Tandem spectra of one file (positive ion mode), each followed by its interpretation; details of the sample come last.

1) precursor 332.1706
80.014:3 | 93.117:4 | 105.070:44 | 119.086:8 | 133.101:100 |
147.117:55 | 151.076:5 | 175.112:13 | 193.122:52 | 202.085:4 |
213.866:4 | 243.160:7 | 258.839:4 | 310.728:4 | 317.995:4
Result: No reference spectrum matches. Formula candidates: C15H26NO7+, score 0.84. Assuming C15H26NO7+: main product ions: 243.160 C13H23O4+, 193.122 C12H17O2+, 175.112 C12H15O+, 151.076 C9H11O2+, 147.117 C11H15+, 133.101 C10H13+, 119.086 C9H11+, 105.070 C8H9+. Retention time: 180 s.

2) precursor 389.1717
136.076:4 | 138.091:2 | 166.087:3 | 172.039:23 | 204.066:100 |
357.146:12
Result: Ion C20H25N2O6+, likely [M+H]+ of C20H24N2O6; structure open. (p = 0.74). Retention time: 182 s.
Peak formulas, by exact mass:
172.039 C10H6NO2+
204.066 C11H10NO3+
357.146 C19H21N2O5+ (CH4O lost)

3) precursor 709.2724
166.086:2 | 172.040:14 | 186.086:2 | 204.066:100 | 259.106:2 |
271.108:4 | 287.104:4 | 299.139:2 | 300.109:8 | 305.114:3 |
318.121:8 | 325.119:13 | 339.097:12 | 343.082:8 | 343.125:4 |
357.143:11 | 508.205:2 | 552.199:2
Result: Tentative composition C35H41N4O12+. (p = 0.58). Retention time: 178 s.
Structure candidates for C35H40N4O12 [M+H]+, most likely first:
COC(=O)C1C(=O)c2c([nH]c(Cc3[nH]c(C=O)c(C)c3CCO)c2C)C1c1[nH]c(CC2NC(=O)C(C(O)CO)=C2C(=O)O)c(C)c1CCC(=O)O (in silico): 0.12
something else: 0.88
Peak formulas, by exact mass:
172.040 C10H6NO2+
204.066 C11H10NO3+
287.104 C15H15N2O4+
300.109 C13H18NO7+
325.119 C18H17N2O4+
339.097 C18H15N2O5+
357.143 C16H23NO8+•

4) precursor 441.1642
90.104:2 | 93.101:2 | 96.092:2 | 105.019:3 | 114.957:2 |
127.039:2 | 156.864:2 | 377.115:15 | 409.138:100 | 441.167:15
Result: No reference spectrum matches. Formula: undetermined. Mass differences fit CH4O to 409.138. Retention time: 182 s.

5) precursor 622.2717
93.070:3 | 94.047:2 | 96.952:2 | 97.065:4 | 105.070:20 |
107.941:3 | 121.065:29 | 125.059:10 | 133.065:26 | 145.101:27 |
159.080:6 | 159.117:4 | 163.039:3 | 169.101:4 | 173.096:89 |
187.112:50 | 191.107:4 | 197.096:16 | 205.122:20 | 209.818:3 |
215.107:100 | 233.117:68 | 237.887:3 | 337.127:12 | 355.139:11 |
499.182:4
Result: Tentative composition C27H44NO15+. (p = 0.51). Retention time: 179 s.
Peak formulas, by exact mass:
97.065 C6H9O+
105.070 C8H9+
121.065 C8H9O+
125.059 C7H9O2+
133.065 C9H9O+
145.101 C11H13+
159.080 C11H11O+
159.117 C12H15+
173.096 C12H13O+
187.112 C13H15O+
197.096 C14H13O+
205.122 C13H17O2+
215.107 C14H15O2+
233.117 C14H17O3+
337.127 C17H21O7+
355.139 C17H23O8+

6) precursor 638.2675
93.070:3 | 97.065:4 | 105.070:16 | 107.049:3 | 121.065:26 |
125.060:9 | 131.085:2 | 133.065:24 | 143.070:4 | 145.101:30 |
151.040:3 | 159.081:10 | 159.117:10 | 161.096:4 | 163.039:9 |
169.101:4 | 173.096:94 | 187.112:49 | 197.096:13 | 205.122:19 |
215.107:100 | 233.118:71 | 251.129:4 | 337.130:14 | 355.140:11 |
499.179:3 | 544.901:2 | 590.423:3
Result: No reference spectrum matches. Formula candidates: C27H44NO16+, score 0.76. Top candidate: [M+NH4]+ of C27H40O16. Assuming C27H44NO16+: fragments: 355.140 C17H23O8+, 337.130 C17H21O7+, 233.118 C14H17O3+, 215.107 C14H15O2+, 205.122 C13H17O2+, 197.096 C14H13O+, 187.112 C13H15O+, 173.096 C12H13O+, 163.039 C9H7O3+, 161.096 C11H13O+, 159.117 C12H15+, 159.081 C11H11O+, 145.101 C11H13+, 133.065 C9H9O+, 125.060 C7H9O2+, 121.065 C8H9O+, 105.070 C8H9+, 97.065 C6H9O+. Retention time: 169 s.

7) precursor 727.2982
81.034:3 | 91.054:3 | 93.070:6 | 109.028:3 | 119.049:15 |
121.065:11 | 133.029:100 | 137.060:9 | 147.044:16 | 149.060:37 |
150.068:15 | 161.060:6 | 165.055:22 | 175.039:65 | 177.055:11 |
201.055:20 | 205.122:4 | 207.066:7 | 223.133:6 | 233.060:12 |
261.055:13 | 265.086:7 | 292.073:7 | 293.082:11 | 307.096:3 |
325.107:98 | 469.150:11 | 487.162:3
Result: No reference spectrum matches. Formula candidates: C38H47O14+, score 0.52. Top candidate: [M+H]+ of C38H46O14. Assuming C38H47O14+: assigned ions: 469.150 C25H25O9+, 325.107 C19H17O5+, 293.082 C18H13O4+, 265.086 C17H13O3+, 261.055 C17H9O3+, 233.060 C16H9O2+, 223.133 C13H19O3+, 207.066 C11H11O4+, 201.055 C12H9O3+, 177.055 C10H9O3+, 175.039 C10H7O3+, 165.055 C9H9O3+, 161.060 C10H9O2+, 149.060 C9H9O2+, 147.044 C9H7O2+, 137.060 C8H9O2+, 133.029 C8H5O2+, 121.065 C8H9O+, 119.049 C8H7O+, 93.070 C7H9+. Retention time: 169 s.

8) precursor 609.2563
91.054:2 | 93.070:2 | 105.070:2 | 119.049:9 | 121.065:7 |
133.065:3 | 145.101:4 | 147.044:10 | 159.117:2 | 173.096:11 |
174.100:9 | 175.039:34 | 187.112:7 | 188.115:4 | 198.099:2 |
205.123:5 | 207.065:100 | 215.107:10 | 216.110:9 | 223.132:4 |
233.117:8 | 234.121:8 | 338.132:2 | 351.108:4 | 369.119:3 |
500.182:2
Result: Ion C30H41O13+, likely [M+H]+ of C30H40O13; structure open. (p = 0.74). Retention time: 177 s.
Peak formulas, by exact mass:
119.049 C8H7O+
121.065 C8H9O+
145.101 C11H13+
147.044 C9H7O2+
173.096 C12H13O+
175.039 C10H7O3+
187.112 C13H15O+
205.123 C13H17O2+
207.065 C11H11O4+
215.107 C14H15O2+
223.132 C13H19O3+
233.117 C14H17O3+
351.108 C17H19O8+

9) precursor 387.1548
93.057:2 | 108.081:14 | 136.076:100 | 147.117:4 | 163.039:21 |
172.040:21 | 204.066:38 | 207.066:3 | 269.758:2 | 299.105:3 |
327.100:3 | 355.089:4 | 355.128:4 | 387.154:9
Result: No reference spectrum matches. Formula candidates: C20H23N2O6+, score 0.21. Fragments with one fitting formula: 136.076 C8H10NO+, 108.081 C7H10N+. Often a marker: 136.076 (tyrosine immonium); isomers are possible. Retention time: 182 s.

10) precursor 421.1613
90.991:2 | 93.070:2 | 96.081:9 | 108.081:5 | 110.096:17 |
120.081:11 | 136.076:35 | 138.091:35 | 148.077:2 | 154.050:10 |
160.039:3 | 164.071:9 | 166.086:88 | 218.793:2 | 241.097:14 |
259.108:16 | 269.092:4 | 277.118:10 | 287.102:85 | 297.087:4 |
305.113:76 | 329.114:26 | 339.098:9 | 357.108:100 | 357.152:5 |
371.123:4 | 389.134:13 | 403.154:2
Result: Ion C20H25N2O8+, likely [M+H]+ of C20H24N2O8; structure open. (p = 0.77). Retention time: 167 s.
Peak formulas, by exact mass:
96.081 C6H10N+
108.081 C7H10N+
110.096 C7H12N+
120.081 C8H10N+
136.076 C8H10NO+
138.091 C8H12NO+
154.050 C7H8NO3+
164.071 C9H10NO2+
166.086 C9H12NO2+
241.097 C14H13N2O2+
259.108 C14H15N2O3+
277.118 C14H17N2O4+
287.102 C15H15N2O4+
305.113 C15H17N2O5+
329.114 C17H17N2O5+ (C3H8O3 lost)
339.098 C18H15N2O5+ (C2H10O3 lost)
357.108 C18H17N2O6+ (C2H8O2 lost)
389.134 C19H21N2O7+ (CH4O lost)

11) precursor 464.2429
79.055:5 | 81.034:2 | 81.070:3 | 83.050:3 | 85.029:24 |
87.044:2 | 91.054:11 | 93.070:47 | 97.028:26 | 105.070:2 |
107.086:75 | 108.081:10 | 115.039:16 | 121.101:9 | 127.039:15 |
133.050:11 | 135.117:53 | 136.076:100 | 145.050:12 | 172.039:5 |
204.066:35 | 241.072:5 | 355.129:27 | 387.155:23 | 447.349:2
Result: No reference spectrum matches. Formula candidates: C28H34NO5+, score 0.16. Fragments with one fitting formula: 145.050 C6H9O4+, 136.076 C8H10NO+, 135.117 C10H15+, 133.050 C5H9O4+, 127.039 C6H7O3+, 121.101 C9H13+, 115.039 C5H7O3+, 108.081 C7H10N+, 107.086 C8H11+, 97.028 C5H5O2+, 93.070 C7H9+, 91.054 C7H7+, 85.029 C4H5O2+. Often a marker: 136.076 (tyrosine immonium); isomers are possible. Retention time: 182 s.

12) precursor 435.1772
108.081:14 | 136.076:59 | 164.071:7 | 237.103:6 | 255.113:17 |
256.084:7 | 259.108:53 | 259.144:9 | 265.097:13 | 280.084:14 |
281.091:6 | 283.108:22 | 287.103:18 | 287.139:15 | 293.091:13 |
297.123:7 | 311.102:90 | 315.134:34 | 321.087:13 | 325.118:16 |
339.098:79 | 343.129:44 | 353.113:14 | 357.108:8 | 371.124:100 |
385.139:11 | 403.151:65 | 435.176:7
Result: Ion C21H27N2O8+, likely [M+H]+ of C21H26N2O8; structure open. (p = 0.81). Retention time: 178 s.
Peak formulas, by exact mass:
108.081 C7H10N+
136.076 C8H10NO+
164.071 C9H10NO2+
237.103 C15H13N2O+
255.113 C15H15N2O2+
259.108 C14H15N2O3+
259.144 C15H19N2O2+
283.108 C16H15N2O3+
287.103 C15H15N2O4+
287.139 C16H19N2O3+
297.123 C17H17N2O3+
315.134 C17H19N2O4+
321.087 C18H13N2O4+
325.118 C18H17N2O4+
339.098 C18H15N2O5+ (C3H12O3 lost)
343.129 C18H19N2O5+ (C3H8O3 lost)
353.113 C19H17N2O5+ (C2H10O3 lost)
357.108 C18H17N2O6+ (C3H10O2 lost)
371.124 C19H19N2O6+ (C2H8O2 lost)
385.139 C20H21N2O6+ (CH6O2 lost)
403.151 C20H23N2O7+ (CH4O lost)
435.176 precursor

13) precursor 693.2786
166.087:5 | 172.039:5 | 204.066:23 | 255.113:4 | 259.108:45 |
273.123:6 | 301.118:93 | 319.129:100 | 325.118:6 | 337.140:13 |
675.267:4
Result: Ion C35H41N4O11+, likely [M+H]+ of C35H40N4O11; structure open. (p = 0.71). Retention time: 167 s.
Peak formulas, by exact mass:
166.087 C9H12NO2+
172.039 C10H6NO2+
204.066 C11H10NO3+
255.113 C15H15N2O2+
259.108 C14H15N2O3+
273.123 C15H17N2O3+
301.118 C16H17N2O4+
319.129 C16H19N2O5+
325.118 C18H17N2O4+
337.140 C16H21N2O6+
675.267 C35H39N4O10+ (H2O lost)

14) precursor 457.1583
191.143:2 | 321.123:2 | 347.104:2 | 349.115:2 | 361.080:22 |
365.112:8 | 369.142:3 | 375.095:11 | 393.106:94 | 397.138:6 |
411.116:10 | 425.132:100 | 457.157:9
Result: Ion C21H26N2NaO8+, likely [M+Na]+ of C21H26N2O8; structure open. This ion alone may not settle the call. (p = 0.74). Retention time: 180 s.
Peak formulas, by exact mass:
365.112 C18H18N2NaO5+ (C3H8O3 lost)
397.138 C19H22N2NaO6+ (C2H4O2 lost)
411.116 C19H20N2NaO7+ (C2H6O lost)
425.132 C20H22N2NaO7+ (CH4O lost)
457.157 precursor

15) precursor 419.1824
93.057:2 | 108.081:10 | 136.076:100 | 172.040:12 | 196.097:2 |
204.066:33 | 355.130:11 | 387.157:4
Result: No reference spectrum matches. Formula candidates: C21H27N2O7+, score 0.77. Top candidate: [M+H]+ of C21H26N2O7. Assuming C21H27N2O7+: main product ions: 355.130 C19H19N2O5+, 204.066 C11H10NO3+, 172.040 C10H6NO2+, 136.076 C8H10NO+, 108.081 C7H10N+. Retention time: 182 s.

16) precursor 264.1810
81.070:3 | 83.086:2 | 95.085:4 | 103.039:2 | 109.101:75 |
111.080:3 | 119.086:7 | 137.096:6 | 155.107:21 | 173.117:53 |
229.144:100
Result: A weak lead: MG 9:1;O, C12H22O5, [M+NH4]+. (p = 0.57). Retention time: 164 s.
Peak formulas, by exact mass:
109.101 C8H13+
119.086 C9H11+
137.096 C9H13O+
155.107 C9H15O2+
173.117 C9H17O3+ (C3H9NO2 lost)
229.144 C12H21O4+ (H2O + NH3 lost)

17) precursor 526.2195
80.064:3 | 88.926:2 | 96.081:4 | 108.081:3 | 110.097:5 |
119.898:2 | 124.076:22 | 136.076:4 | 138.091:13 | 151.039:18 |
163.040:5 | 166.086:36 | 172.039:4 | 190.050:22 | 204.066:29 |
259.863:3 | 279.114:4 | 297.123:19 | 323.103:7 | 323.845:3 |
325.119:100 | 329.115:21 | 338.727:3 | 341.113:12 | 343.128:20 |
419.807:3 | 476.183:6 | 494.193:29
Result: Ion C27H32N3O8+, likely [M+H]+ of C27H31N3O8; structure open. Likely class: Tetrapyrroles and derivatives. (p = 0.84). Retention time: 167 s.
Peak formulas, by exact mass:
110.097 C7H12N+
124.076 C7H10NO+
138.091 C8H12NO+
151.039 C8H7O3+
163.040 C9H7O3+
166.086 C9H12NO2+
190.050 C10H8NO3+
204.066 C11H10NO3+
279.114 C17H15N2O2+
297.123 C17H17N2O3+
323.103 C18H15N2O4+
325.119 C18H17N2O4+
329.115 C20H15N3O2+•
341.113 C18H17N2O5+
343.128 C18H19N2O5+
476.183 C26H26N3O6+ (CH6O2 lost)
494.193 C26H28N3O7+ (CH4O lost)

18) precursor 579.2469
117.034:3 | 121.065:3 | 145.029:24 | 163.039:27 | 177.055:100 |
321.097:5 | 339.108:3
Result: Tentative composition C29H39O12+. (p = 0.50). Retention time: 177 s.
Peak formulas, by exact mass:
145.029 C9H5O2+
163.039 C9H7O3+
177.055 C10H9O3+
321.097 C16H17O7+

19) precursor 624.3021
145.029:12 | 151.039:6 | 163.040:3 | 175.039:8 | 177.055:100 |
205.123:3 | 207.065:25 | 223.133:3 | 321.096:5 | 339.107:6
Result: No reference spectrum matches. Formula candidates: C31H46NO12+, score 0.69. Top candidate: [M+NH4]+ of C31H42O12. Assuming C31H46NO12+: fragments: 339.107 C16H19O8+, 321.096 C16H17O7+, 207.065 C11H11O4+, 177.055 C10H9O3+, 175.039 C10H7O3+, 151.039 C8H7O3+, 145.029 C9H5O2+. Retention time: 176 s.

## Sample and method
Species: Cucumis melo (melon)
Acquired on: Q Exactive
Study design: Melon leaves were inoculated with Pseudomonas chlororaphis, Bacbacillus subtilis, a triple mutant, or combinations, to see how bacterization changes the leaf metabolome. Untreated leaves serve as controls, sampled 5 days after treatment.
Sample metadata: time: 5 days; material: leaves; treatment: co-inoculation Pseudomonas chlororaphis 1606 + Bacillus subtilis 3610
Title: bacterized leaves
Tags: Leaves changes after bacterization
